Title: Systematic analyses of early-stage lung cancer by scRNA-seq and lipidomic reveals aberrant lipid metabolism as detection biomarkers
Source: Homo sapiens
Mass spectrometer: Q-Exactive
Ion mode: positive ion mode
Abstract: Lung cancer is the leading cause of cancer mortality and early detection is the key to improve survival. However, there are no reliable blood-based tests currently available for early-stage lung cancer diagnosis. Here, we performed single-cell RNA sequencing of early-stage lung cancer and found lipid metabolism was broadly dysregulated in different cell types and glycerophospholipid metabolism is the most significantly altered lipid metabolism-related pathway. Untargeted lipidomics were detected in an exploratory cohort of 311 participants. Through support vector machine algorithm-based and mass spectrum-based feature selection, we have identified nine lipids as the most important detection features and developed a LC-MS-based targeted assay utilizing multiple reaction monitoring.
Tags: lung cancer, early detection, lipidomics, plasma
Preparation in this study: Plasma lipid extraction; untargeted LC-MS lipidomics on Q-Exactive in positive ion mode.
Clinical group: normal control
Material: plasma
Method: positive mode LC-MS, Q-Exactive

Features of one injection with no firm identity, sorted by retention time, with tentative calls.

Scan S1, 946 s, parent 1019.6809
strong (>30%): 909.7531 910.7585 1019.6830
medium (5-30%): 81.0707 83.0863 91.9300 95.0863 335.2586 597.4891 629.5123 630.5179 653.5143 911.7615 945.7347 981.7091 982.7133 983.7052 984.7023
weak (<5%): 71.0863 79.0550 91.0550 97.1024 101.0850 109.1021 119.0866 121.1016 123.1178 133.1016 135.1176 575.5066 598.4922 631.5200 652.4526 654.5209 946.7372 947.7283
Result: Mass differences fit HCl to 983.7052. By mass alone: 109.1021 C8H13+, 97.1024 C7H13+, 95.0863 C7H11+, 91.0550 C7H7+, 83.0863 C6H11+, 81.0707 C6H9+.

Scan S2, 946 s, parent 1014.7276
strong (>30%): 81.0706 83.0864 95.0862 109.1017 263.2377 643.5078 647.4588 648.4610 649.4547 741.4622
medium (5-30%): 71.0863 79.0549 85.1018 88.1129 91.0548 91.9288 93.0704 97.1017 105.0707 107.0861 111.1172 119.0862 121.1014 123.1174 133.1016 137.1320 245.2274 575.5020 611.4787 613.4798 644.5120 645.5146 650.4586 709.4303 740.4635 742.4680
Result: By mass alone: 133.1016 C10H13+, 123.1174 C9H15+, 121.1014 C9H13+, 119.0862 C9H11+, 111.1172 C8H15+, 109.1017 C8H13+, 107.0861 C8H11+, 105.0707 C8H9+, 97.1017 C7H13+, 95.0862 C7H11+, 93.0704 C7H9+, 91.0548 C7H7+, 88.1129 C5H14N+, 85.1018 C6H13+, 83.0864 C6H11+, 81.0706 C6H9+, 79.0549 C6H7+, 71.0863 C5H11+.

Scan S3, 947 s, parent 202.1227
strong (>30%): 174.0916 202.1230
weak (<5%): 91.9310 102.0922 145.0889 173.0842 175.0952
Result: [M+H]+ of C13H15NO; best candidate, uncertain: 6-ethoxy-2,4-dimethylquinoline, CCOc1ccc2nc(C)cc(C)c2c1.
Ranked candidates for C13H15NO [M+H]+: 6-ethoxy-2,4-dimethylquinoline, CCOc1ccc2nc(C)cc(C)c2c1: 66% | none of these: 34%
Annotated peaks: 174.0916: C11H12NO+ loss of C2H4 | 202.1230: C13H16NO+ (precursor)

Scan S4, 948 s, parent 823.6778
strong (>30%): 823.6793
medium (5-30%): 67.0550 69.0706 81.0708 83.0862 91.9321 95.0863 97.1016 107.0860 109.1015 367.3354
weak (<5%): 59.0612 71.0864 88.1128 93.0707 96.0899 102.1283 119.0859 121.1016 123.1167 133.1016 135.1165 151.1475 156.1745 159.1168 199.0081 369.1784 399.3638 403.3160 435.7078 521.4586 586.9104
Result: Tentative composition C51H92NaO6+.
Annotated peaks: 67.0550: C5H7+ | 69.0706: C5H9+ | 71.0864: C5H11+ | 81.0708: C6H9+ | 83.0862: C6H11+ | 93.0707: C7H9+ | 95.0863: C7H11+ | 97.1016: C7H13+ | 107.0860: C8H11+ | 109.1015: C8H13+ | 119.0859: C9H11+ | 121.1016: C9H13+ | 123.1167: C9H15+ | 133.1016: C10H13+ | 159.1168: C12H15+ | 823.6793: C51H92NaO6+ (precursor)

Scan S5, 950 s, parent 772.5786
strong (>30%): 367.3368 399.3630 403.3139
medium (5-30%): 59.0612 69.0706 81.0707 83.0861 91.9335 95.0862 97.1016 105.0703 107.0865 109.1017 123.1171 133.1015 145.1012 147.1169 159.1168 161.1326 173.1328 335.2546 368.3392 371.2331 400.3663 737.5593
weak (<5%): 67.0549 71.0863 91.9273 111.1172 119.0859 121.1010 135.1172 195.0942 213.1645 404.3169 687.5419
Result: By mass alone: 173.1328 C13H17+, 161.1326 C12H17+, 159.1168 C12H15+, 147.1169 C11H15+, 145.1012 C11H13+, 133.1015 C10H13+, 123.1171 C9H15+, 109.1017 C8H13+, 107.0865 C8H11+, 105.0703 C8H9+, 97.1016 C7H13+, 95.0862 C7H11+, 83.0861 C6H11+, 81.0707 C6H9+, 69.0706 C5H9+, 59.0612 C2H7N2+.

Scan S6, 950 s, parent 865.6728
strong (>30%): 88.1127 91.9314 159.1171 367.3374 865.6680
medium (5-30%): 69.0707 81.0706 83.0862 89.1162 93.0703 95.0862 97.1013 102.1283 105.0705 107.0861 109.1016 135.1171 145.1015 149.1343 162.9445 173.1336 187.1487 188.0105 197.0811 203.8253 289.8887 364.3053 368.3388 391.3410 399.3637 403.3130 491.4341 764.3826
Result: Tentative composition C53H94KO6+.
Annotated peaks: 69.0707: C5H9+ | 81.0706: C6H9+ | 83.0862: C6H11+ | 93.0703: C7H9+ | 95.0862: C7H11+ | 97.1013: C7H13+ | 105.0705: C8H9+ | 107.0861: C8H11+ | 109.1016: C8H13+ | 135.1171: C10H15+ | 145.1015: C11H13+ | 149.1343: C11H17+ | 159.1171: C12H15+ | 173.1336: C13H17+ | 187.1487: C14H19+ | 197.0811: C10H13O4+ | 367.3374: C27H43+ | 399.3637: C28H47O+ | 491.4341: C28H59O6+ | 865.6680: C53H94KO6+ (precursor)

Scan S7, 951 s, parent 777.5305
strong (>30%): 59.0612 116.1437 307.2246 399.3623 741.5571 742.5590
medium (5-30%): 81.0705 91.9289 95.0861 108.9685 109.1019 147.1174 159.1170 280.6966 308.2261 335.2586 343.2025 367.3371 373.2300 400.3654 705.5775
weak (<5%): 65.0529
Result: Mass differences fit HCl to 741.5571. By mass alone: 159.1170 C12H15+, 147.1174 C11H15+, 116.1437 C7H18N+, 109.1019 C8H13+, 95.0861 C7H11+, 81.0705 C6H9+, 59.0612 C2H7N2+.

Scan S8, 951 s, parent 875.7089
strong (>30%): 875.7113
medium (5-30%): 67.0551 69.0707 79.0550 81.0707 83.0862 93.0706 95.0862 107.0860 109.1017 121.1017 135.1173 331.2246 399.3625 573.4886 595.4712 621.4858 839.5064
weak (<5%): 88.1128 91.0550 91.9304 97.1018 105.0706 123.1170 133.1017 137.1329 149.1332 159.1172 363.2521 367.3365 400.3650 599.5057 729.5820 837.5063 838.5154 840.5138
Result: C55H96NaO6+; most likely C55H96O6 as [M+Na]+. No structure assigned. Class: Glycerolipids. A better scan would help confirm this.
Annotated peaks: 67.0551: C5H7+ | 69.0707: C5H9+ | 79.0550: C6H7+ | 81.0707: C6H9+ | 83.0862: C6H11+ | 91.0550: C7H7+ | 93.0706: C7H9+ | 95.0862: C7H11+ | 97.1018: C7H13+ | 105.0706: C8H9+ | 107.0860: C8H11+ | 109.1017: C8H13+ | 121.1017: C9H13+ | 123.1170: C9H15+ | 133.1017: C10H13+ | 135.1173: C10H15+ | 137.1329: C10H17+ | 149.1332: C11H17+ | 159.1172: C12H15+ | 331.2246: C19H32NaO3+ | 363.2521: C20H36NaO4+ | 595.4712: C37H64NaO4+ | 621.4858: C39H66NaO4+ | 729.5820: C47H78NaO4+ loss of C8H18O2 | 875.7113: C55H96NaO6+ (precursor)
